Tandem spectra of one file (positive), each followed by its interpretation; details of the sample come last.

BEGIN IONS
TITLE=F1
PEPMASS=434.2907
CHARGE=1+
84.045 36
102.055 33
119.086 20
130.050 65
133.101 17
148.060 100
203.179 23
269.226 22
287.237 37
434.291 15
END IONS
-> Likely the lipid FA 20:4 amide of glutamic acid (C25H39NO5, [M+H]+). Confidence 0.79. RT 6.8 min.
Assigned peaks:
  m/z 434.291 C25H40NO5+ (precursor)
  m/z 287.237 C20H31O+
  m/z 269.226 C20H29+
  m/z 203.179 C15H23+
  m/z 148.060 C5H10NO4+
  m/z 133.101 C10H13+
  m/z 130.050 C5H8NO3+
  m/z 119.086 C9H11+
  m/z 102.055 C4H8NO2+
  m/z 84.045 C4H6NO+

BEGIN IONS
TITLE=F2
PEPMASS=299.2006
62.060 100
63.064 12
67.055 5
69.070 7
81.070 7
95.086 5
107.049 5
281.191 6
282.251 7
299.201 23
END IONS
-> Ion formula C20H27O2+; adduct and structure open. Some main peaks are unassigned, so the spectrum may be mixed. RT 6.8 min.

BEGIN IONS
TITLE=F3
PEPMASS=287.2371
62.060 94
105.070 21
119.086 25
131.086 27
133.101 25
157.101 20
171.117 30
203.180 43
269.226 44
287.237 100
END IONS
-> Ion formula C20H31O+; adduct and structure open. Confidence 1.00. RT 6.8 min.
Assigned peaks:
  m/z 287.237 C20H31O+ (precursor)
  m/z 269.226 C20H29+
  m/z 203.180 C15H23+
  m/z 171.117 C13H15+
  m/z 157.101 C12H13+
  m/z 133.101 C10H13+
  m/z 131.086 C10H11+
  m/z 119.086 C9H11+
  m/z 105.070 C8H9+

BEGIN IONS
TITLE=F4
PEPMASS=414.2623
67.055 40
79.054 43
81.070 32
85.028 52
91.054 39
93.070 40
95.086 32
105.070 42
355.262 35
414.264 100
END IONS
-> Tentative composition C23H37NNaO4+. Another ion of the same compound would help confirm this. Confidence 0.71. RT 6.8 min.
Assigned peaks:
  m/z 414.264 C23H37NNaO4+ (precursor)
  m/z 105.070 C8H9+
  m/z 95.086 C7H11+
  m/z 93.070 C7H9+
  m/z 91.054 C7H7+
  m/z 85.028 C4H5O2+
  m/z 81.070 C6H9+
  m/z 79.054 C6H7+
  m/z 67.055 C5H7+

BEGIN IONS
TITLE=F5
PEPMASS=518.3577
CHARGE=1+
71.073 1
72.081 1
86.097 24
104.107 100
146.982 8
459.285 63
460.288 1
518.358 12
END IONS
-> Likely the lipid LPC O-17:0 (C25H54NO6P, [M+Na]+). Confidence 0.74. RT 6.8 min.
Assigned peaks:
  m/z 518.358 C25H54NNaO6P+ (precursor)
  m/z 459.285 C22H45NaO6P+
  m/z 146.982 C2H5NaO4P+
  m/z 104.107 C5H14NO+
  m/z 86.097 C5H12N+

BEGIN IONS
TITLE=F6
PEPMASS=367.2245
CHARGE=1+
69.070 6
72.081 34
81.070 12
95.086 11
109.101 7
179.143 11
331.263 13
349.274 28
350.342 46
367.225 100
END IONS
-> Ion formula C22H32NaO3+; adduct and structure open. Another ion of the same compound would help confirm this. RT 6.8 min.

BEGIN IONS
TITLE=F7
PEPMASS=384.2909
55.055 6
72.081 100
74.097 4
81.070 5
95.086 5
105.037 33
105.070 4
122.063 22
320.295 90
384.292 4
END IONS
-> Small ions: 72.081 C4H10N+, 55.055 C4H7+. RT 6.8 min.

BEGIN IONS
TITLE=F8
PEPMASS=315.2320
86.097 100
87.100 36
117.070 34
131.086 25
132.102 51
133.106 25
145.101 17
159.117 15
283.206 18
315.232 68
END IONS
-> Precursor loses CH4O to 283.206. Small ions: 159.117 C12H15+, 145.101 C11H13+, 131.086 C10H11+, 117.070 C9H9+, 86.097 C5H12N+. Commonly read as 86.097 (leucine or isoleucine immonium), though other structures fit. RT 6.8 min.

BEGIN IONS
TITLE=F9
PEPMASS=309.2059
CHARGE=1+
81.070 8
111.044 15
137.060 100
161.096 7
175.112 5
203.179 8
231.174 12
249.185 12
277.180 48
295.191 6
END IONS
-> Ion C18H29O4+, likely [M+H]+ of C18H28O4; structure open. Confidence 0.80. RT 6.9 min.
Assigned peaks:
  m/z 295.191 C17H27O4+
  m/z 277.180 C17H25O3+
  m/z 249.185 C16H25O2+
  m/z 231.174 C16H23O+
  m/z 203.179 C15H23+
  m/z 175.112 C12H15O+
  m/z 161.096 C11H13O+
  m/z 137.060 C8H9O2+
  m/z 111.044 C6H7O2+
  m/z 81.070 C6H9+

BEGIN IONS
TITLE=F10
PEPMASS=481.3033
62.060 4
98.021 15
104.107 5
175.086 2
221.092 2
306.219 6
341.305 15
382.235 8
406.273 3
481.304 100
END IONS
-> Small ions: 104.107 C5H14NO+, 62.060 C2H8NO+. Commonly read as 104.107 (choline), though other structures fit. Formula candidates: C27H42N2NaO4+ 0.15. RT 6.9 min.

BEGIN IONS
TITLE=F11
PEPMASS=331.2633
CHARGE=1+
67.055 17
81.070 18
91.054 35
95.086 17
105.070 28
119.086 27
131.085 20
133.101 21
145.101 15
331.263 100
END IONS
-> Ion C22H35O2+, likely [M+H]+ of C22H34O2; structure open. Likely class: Fatty Acyls. Confidence 0.81. RT 7.0 min.
Assigned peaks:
  m/z 331.263 C22H35O2+ (precursor)
  m/z 145.101 C11H13+
  m/z 133.101 C10H13+
  m/z 131.085 C10H11+
  m/z 119.086 C9H11+
  m/z 105.070 C8H9+
  m/z 95.086 C7H11+
  m/z 91.054 C7H7+
  m/z 81.070 C6H9+
  m/z 67.055 C5H7+

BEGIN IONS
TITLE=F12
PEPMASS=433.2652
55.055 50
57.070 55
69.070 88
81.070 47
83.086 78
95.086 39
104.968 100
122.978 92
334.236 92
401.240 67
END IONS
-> Precursor loses CH4O to 401.240. Small ions: 95.086 C7H11+, 83.086 C6H11+, 81.070 C6H9+, 69.070 C5H9+, 57.070 C4H9+, 55.055 C4H7+. RT 7.0 min.

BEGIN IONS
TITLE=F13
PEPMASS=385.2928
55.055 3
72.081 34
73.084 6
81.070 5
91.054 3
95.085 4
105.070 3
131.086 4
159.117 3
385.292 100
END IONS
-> Small ions: 159.117 C12H15+, 131.086 C10H11+, 105.070 C8H9+, 95.085 C7H11+, 91.054 C7H7+, 81.070 C6H9+, 72.081 C4H10N+, 55.055 C4H7+. RT 7.0 min.

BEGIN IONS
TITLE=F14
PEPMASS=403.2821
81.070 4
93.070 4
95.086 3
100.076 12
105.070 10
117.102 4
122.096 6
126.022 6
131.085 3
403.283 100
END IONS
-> Small ions: 131.085 C10H11+, 122.096 C8H12N+, 117.102 C5H13N2O+, 105.070 C8H9+, 100.076 C5H10NO+, 95.086 C7H11+, 93.070 C7H9+, 81.070 C6H9+. RT 7.0 min.

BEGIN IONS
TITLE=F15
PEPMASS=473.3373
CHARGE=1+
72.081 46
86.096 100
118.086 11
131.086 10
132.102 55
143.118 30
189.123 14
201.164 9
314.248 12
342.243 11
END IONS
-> Ion C28H45N2O4+, likely [M+H]+ of C28H44N2O4; structure open. Confidence 0.82. RT 7.0 min.
Assigned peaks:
  m/z 342.243 C22H32NO2+
  m/z 314.248 C21H32NO+
  m/z 201.164 C15H21+
  m/z 189.123 C8H17N2O3+
  m/z 143.118 C7H15N2O+
  m/z 132.102 C6H14NO2+
  m/z 131.086 C10H11+
  m/z 118.086 C5H12NO2+
  m/z 86.096 C5H12N+
  m/z 72.081 C4H10N+

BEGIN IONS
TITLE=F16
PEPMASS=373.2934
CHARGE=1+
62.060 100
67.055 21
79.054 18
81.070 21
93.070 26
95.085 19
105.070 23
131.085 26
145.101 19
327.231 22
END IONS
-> Small ions: 145.101 C11H13+, 131.085 C10H11+, 105.070 C8H9+, 95.085 C7H11+, 93.070 C7H9+, 81.070 C6H9+, 79.054 C6H7+, 67.055 C5H7+, 62.060 C2H8NO+. RT 7.0 min.

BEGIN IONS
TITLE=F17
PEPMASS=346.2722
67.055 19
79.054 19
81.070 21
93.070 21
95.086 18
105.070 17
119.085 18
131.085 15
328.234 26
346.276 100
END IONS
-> Small ions: 131.085 C10H11+, 119.085 C9H11+, 105.070 C8H9+, 95.086 C7H11+, 93.070 C7H9+, 81.070 C6H9+, 79.054 C6H7+, 67.055 C5H7+. RT 7.0 min.

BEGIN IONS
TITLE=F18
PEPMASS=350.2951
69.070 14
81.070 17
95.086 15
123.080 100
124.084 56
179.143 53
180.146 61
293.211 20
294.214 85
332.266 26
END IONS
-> Small ions: 123.080 C8H11O+, 95.086 C7H11+, 81.070 C6H9+, 69.070 C5H9+. RT 7.1 min.

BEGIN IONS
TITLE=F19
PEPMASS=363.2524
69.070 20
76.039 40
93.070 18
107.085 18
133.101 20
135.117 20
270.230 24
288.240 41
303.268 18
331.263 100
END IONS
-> Tentative composition C22H35O4+. Confidence 0.84. RT 7.1 min.
Assigned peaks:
  m/z 135.117 C10H15+
  m/z 133.101 C10H13+
  m/z 107.085 C8H11+
  m/z 93.070 C7H9+
  m/z 69.070 C5H9+

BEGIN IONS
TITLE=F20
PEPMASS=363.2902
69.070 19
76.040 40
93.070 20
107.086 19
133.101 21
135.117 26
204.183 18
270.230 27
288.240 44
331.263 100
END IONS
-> Ion formula C23H39O3+; adduct and structure open. A better scan would help confirm this. Confidence 0.94. RT 7.1 min.
Assigned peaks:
  m/z 331.263 C22H35O2+
  m/z 135.117 C10H15+
  m/z 133.101 C10H13+
  m/z 107.086 C8H11+
  m/z 93.070 C7H9+
  m/z 69.070 C5H9+

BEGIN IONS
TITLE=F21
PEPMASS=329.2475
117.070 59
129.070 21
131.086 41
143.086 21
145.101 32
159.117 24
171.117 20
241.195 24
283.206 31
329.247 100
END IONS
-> Precursor loses C2H6O to 283.206. Small ions: 171.117 C13H15+, 159.117 C12H15+, 145.101 C11H13+, 143.086 C11H11+, 131.086 C10H11+, 129.070 C10H9+, 117.070 C9H9+. RT 7.1 min.

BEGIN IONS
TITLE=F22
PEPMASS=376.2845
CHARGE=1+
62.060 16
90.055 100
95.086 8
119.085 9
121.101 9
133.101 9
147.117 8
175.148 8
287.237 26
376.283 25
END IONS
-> Tentatively the lipid FA 20:4 amide of alanine (C23H37NO3, [M+H]+). Confidence 0.77. RT 7.1 min.
Assigned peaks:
  m/z 376.283 C23H38NO3+ (precursor)
  m/z 287.237 C20H31O+
  m/z 175.148 C13H19+
  m/z 147.117 C11H15+
  m/z 133.101 C10H13+
  m/z 121.101 C9H13+
  m/z 119.085 C9H11+
  m/z 95.086 C7H11+
  m/z 90.055 C3H8NO2+
  m/z 62.060 C2H8NO+

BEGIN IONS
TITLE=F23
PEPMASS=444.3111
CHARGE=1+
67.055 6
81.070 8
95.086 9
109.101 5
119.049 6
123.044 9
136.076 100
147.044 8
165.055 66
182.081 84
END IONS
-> Tentatively the lipid FA 18:2 amide of tyrosine (C27H41NO4, [M+H]+). Confidence 0.60. RT 7.1 min.
Assigned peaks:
  m/z 182.081 C9H12NO3+
  m/z 165.055 C9H9O3+
  m/z 147.044 C9H7O2+
  m/z 136.076 C8H10NO+
  m/z 123.044 C7H7O2+
  m/z 119.049 C8H7O+
  m/z 109.101 C8H13+
  m/z 95.086 C7H11+
  m/z 81.070 C6H9+
  m/z 67.055 C5H7+

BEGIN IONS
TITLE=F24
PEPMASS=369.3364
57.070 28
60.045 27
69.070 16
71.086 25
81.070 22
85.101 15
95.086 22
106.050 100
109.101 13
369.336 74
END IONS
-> Ion formula C23H45O3+; adduct and structure open. Confidence 1.00. RT 7.2 min.
Assigned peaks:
  m/z 369.336 C23H45O3+ (precursor)
  m/z 109.101 C8H13+
  m/z 95.086 C7H11+
  m/z 85.101 C6H13+
  m/z 81.070 C6H9+
  m/z 71.086 C5H11+
  m/z 69.070 C5H9+
  m/z 57.070 C4H9+

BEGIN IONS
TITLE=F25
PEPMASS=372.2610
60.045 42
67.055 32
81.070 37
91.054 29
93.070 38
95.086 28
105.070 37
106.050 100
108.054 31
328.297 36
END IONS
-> Tentative composition C24H35O3+. The selected precursor is its M+1 isotope peak. Confidence 0.86. RT 7.2 min.

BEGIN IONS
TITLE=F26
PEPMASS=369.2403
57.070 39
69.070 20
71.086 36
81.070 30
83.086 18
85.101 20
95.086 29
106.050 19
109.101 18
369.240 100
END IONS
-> Tentative composition C22H34NaO3+. Confidence 0.89. RT 7.2 min.
Assigned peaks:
  m/z 369.240 C22H34NaO3+ (precursor)
  m/z 109.101 C8H13+
  m/z 95.086 C7H11+
  m/z 85.101 C6H13+
  m/z 83.086 C6H11+
  m/z 81.070 C6H9+
  m/z 71.086 C5H11+
  m/z 69.070 C5H9+
  m/z 57.070 C4H9+

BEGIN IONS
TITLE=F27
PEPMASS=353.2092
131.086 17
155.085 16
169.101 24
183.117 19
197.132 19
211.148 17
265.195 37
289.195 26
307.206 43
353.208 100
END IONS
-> Likely calcium adduct ion: CaC14H35NO6+. Confidence 0.51. RT 7.2 min.

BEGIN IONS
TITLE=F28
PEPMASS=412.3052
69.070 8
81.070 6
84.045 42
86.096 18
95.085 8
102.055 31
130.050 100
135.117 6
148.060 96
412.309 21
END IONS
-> Tentatively the lipid FA 18:1 amide of glutamic acid (C23H41NO5, [M+H]+). Confidence 0.52. RT 7.2 min.
Assigned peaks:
  m/z 412.309 C23H42NO5+ (precursor)
  m/z 148.060 C5H10NO4+
  m/z 135.117 C10H15+
  m/z 130.050 C5H8NO3+
  m/z 102.055 C4H8NO2+
  m/z 95.085 C7H11+
  m/z 86.096 C5H12N+
  m/z 84.045 C4H6NO+
  m/z 81.070 C6H9+
  m/z 69.070 C5H9+

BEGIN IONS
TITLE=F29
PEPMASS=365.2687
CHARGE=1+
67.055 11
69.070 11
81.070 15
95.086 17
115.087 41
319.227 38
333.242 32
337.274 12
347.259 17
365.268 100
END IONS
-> Precursor loses H2O to 347.259, CO to 337.274, CH4O to 333.242, C2H6O to 319.227. Small ions: 115.087 C5H11N2O+, 95.086 C7H11+, 81.070 C6H9+, 69.070 C5H9+, 67.055 C5H7+. RT 7.2 min.

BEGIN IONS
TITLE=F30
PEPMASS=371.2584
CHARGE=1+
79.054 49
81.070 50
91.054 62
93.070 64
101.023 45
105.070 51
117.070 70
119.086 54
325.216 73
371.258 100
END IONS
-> Tentatively the lipid FA 22:6;O2 ethyl ester (C24H36O4, [M+H-H2O]+). Confidence 0.56. RT 7.2 min.
Assigned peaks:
  m/z 371.258 C24H35O3+ (precursor)
  m/z 325.216 C22H29O2+
  m/z 119.086 C9H11+
  m/z 117.070 C9H9+
  m/z 105.070 C8H9+
  m/z 101.023 C4H5O3+
  m/z 93.070 C7H9+
  m/z 91.054 C7H7+
  m/z 81.070 C6H9+
  m/z 79.054 C6H7+

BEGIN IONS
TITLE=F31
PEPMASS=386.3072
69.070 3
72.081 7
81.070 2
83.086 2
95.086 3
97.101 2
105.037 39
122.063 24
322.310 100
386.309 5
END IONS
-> Ion C22H44NO2S+, likely [M+H]+ of C22H43NO2S; structure open. Confidence 0.80. RT 7.3 min.
Candidates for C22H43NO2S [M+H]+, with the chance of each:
  CCCCCCCCC=CCCCCCCCC(=O)NCCCS(C)=O (in silico) (0.19)
  none of these (0.81)
Assigned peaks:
  m/z 386.309 C22H44NO2S+ (precursor)
  m/z 322.310 C21H40NO+
  m/z 122.063 C4H12NOS+
  m/z 105.037 C4H9OS+
  m/z 72.081 C4H10N+

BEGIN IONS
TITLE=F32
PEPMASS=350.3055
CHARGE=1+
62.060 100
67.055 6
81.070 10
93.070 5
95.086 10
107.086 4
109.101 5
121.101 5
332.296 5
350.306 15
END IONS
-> Tentatively the lipid NAE 20:3 (C22H39NO2, [M+H]+). Confidence 0.51. RT 7.3 min.
Assigned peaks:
  m/z 350.306 C22H40NO2+ (precursor)
  m/z 332.296 C22H38NO+
  m/z 121.101 C9H13+
  m/z 109.101 C8H13+
  m/z 107.086 C8H11+
  m/z 95.086 C7H11+
  m/z 93.070 C7H9+
  m/z 81.070 C6H9+
  m/z 67.055 C5H7+
  m/z 62.060 C2H8NO+

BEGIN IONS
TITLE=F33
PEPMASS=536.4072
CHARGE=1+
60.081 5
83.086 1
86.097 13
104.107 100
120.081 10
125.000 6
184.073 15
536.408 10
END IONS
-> Likely the lipid LPC O-20:1 (C28H58NO6P, [M+H]+). Confidence 0.87. RT 7.3 min.
Assigned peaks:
  m/z 536.408 C28H59NO6P+ (precursor)
  m/z 184.073 C5H15NO4P+
  m/z 125.000 C2H6O4P+
  m/z 120.081 C8H10N+
  m/z 104.107 C5H14NO+
  m/z 86.097 C5H12N+
  m/z 60.081 C3H10N+

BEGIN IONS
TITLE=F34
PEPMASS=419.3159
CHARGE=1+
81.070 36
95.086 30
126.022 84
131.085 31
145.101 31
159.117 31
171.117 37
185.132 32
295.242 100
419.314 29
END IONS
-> Ion C26H43O4+, likely [M+H]+ of C26H42O4; structure open. Likely class: Glycerolipids. Confidence 0.78. RT 7.3 min.
Candidates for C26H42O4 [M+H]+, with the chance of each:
  CCC=CCC=CCC=CCC=CCC=CCC=CCC(COCC(O)CO)OC (0.55)
  none of these (0.45)
Assigned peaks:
  m/z 419.314 C26H43O4+ (precursor)
  m/z 185.132 C14H17+
  m/z 171.117 C13H15+
  m/z 159.117 C12H15+
  m/z 145.101 C11H13+
  m/z 131.085 C10H11+
  m/z 95.086 C7H11+
  m/z 81.070 C6H9+

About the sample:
Source given for the study: environmental samples
MS platform: Q Exactive
Method: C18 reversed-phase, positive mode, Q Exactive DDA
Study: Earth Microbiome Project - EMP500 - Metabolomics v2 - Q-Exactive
